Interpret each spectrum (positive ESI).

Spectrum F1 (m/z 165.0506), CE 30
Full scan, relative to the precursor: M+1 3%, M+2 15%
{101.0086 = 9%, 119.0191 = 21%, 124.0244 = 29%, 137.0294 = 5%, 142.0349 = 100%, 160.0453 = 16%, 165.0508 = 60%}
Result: Probably not a sample metabolite as such: magnesium adduct ion, MgC6H9N2O2+. Estimated probability 0.94. RT 598 s.

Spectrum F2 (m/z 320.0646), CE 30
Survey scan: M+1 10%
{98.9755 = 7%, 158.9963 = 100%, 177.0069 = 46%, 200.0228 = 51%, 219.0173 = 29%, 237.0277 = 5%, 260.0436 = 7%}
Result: Reads as metal adduct ion. Estimated probability 0.51. RT 563 s.

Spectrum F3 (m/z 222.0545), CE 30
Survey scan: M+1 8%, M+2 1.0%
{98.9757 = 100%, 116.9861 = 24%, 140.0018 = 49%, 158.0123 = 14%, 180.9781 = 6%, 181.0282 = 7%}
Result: Probably not a sample metabolite as such: calcium adduct ion, CaC8H12N3O2+. Estimated probability 0.70. RT 540 s.

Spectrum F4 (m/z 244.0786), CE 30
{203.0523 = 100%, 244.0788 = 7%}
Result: Best ion formula, uncertain: C8H15NNaO6+. Another ion of the same compound would help confirm this. Estimated probability 0.63. RT 563 s.

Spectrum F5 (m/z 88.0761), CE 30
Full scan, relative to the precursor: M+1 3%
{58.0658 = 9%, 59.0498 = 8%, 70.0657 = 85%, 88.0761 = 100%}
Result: Losses from the precursor: H2O to 70.0657, CH2O to 58.0658. Peaks explained: 70.0657 C4H8N+, 58.0658 C3H8N+. Ion C4H10NO+, likely [M+H]+ of C4H9NO; structure open. Estimated probability 0.84. RT 541 s.
Chance of each structure for C4H9NO [M+H]+: 3-aminobut-3-en-2-ol, C=C(N)C(C)O 12%; 1-aminobut-3-en-1-ol, C=CCC(N)O 4%; 2-methylazetidin-2-ol, CC1(O)CCN1 4%; not listed 80%

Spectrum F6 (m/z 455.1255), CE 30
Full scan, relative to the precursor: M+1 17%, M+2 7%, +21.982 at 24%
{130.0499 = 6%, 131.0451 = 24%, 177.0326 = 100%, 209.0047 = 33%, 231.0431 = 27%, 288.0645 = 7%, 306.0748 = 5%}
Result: Fragments with one fitting formula: 130.0499 C5H8NO3+. Formula: undetermined. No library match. RT 582 s.

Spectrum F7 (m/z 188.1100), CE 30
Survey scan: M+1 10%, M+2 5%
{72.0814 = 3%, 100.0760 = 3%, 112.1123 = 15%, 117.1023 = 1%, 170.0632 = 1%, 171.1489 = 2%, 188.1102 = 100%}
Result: Best ion formula, uncertain: C9H18NOS+. Estimated probability 0.76. RT 551 s.

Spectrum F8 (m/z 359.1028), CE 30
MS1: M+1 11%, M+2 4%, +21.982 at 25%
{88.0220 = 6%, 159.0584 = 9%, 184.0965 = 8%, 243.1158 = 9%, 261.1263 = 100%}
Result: Losses from the precursor: H3PO4 to 261.1263. Main product ions: 261.1263 C11H21N2O3S+, 184.0965 C9H14NO3+, 159.0584 C6H11N2OS+, 88.0220 C3H6NS+. Likely Phosphopantetheine, CC(C)(COP(=O)(O)O)C(O)C(=O)NCCC(=O)NCCS (C11H23N2O7PS, [M+H]+). Estimated probability 0.80. RT 598 s.
Chance of each structure for C11H23N2O7PS [M+H]+: Phosphopantetheine, CC(C)(COP(=O)(O)O)C(O)C(=O)NCCC(=O)NCCS 80%; not listed 20%

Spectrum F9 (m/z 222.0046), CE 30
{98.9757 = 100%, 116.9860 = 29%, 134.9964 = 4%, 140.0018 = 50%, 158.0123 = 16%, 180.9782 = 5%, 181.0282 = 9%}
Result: Probably not a sample metabolite as such: calcium adduct ion, CaC5H10O7+. Estimated probability 0.91. The spectrum may be mixed. RT 537 s.

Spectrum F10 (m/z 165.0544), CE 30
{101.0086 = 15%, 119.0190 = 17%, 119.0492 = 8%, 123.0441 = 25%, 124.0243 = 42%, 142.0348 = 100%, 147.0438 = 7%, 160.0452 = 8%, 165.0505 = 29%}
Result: The ion is C9H9O3+. Another ion of the same compound would help confirm this. Much of the strong signal is not assigned to this ion. The spectrum may be mixed. RT 564 s.

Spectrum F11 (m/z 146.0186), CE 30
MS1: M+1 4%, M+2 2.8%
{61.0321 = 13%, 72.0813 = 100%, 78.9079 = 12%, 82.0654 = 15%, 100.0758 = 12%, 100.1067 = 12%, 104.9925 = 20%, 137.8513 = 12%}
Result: Formula: undetermined. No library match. RT 582 s.

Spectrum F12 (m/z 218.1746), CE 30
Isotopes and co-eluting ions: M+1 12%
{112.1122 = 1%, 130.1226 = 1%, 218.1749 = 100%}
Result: Peaks explained: 130.1226 C7H16NO+, 112.1122 C7H14N+. The ion is C11H24NO3+. Estimated probability 0.98. RT 508 s.

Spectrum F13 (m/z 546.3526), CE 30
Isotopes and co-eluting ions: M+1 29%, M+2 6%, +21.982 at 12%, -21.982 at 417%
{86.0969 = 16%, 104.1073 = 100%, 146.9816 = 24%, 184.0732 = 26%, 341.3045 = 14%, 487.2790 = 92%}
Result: Ion C26H54NNaO7P+, likely [M+Na]+ of C26H54NO7P; structure open. Estimated probability 0.97. RT 487 s.

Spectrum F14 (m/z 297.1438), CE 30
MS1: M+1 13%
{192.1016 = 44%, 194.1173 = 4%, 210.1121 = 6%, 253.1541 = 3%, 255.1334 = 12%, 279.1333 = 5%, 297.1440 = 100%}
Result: Losses from the precursor: H2O to 279.1333, C2H2O to 255.1334. Ion C14H21N2O5+, likely [M+H]+ of C14H20N2O5; structure open. Estimated probability 0.86. RT 590 s.
Chance of each structure for C14H20N2O5 [M+H]+: CC(=O)NC(CCCCn1cc(O)c(=O)cc1C)C(=O)O (in silico) 10%; CC(=O)NC(CCCCn1ccc(=O)c(O)c1C)C(=O)O (in silico) 5%; CC(=O)NC(CCCCNCC(=O)c1ccco1)C(=O)O (in silico) 3%; not listed 82%

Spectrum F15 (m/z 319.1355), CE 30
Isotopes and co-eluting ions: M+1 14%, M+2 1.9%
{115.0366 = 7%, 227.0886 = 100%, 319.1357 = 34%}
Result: Best ion formula, uncertain: C12H24NaO8+. Estimated probability 0.76. RT 577 s.

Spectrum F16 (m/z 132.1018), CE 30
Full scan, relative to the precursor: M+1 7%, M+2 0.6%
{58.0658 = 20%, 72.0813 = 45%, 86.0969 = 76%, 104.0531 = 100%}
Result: Losses from the precursor: CH2O2 to 86.0969, C2H4O2 to 72.0813. Fragment formulas: 86.0969 C5H12N+, 72.0813 C4H10N+, 58.0658 C3H8N+. Ion C6H14NO2+, likely [M+H]+ of C6H13NO2; structure open. Likely class: Carboxylic acids and derivatives. Estimated probability 0.88. RT 494 s.

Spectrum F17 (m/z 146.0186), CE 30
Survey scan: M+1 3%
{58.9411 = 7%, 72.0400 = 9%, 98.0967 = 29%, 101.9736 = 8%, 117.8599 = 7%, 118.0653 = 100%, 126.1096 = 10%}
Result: Formula: undetermined. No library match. RT 514 s.

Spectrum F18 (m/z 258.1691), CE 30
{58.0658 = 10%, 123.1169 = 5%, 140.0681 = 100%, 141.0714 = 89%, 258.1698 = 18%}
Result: The ion is C13H24NO4+. A better scan would help confirm this. The spectrum may be mixed. RT 556 s.

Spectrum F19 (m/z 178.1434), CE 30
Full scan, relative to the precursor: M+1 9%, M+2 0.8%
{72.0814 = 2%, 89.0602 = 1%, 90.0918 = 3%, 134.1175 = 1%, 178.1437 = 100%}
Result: Likely 2-(2-hydroxyethoxy)ethyl-(2-hydroxyethyl)-dimethylazanium, C[N+](C)(CCO)CCOCCO (C8H20NO3, [M]+). Estimated probability 0.72. RT 547 s.
Chance of each structure for C8H20NO3 [M]+: 2-(2-hydroxyethoxy)ethyl-(2-hydroxyethyl)-dimethylazanium, C[N+](C)(CCO)CCOCCO 72%; not listed 28%

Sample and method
Organism: Mus musculus
Instrument: Thermo Q Exactive HF-X Orbitrap
Sample: genotype: wild type; material: Liver; method: HILIC positive mode; treatment: fed (control); extract: acetonitrile/methanol/water 4/4/2; chromatography: HILIC; Merck ZIC-HILIC (2.1x100 mm, 3.5 μm)
Title: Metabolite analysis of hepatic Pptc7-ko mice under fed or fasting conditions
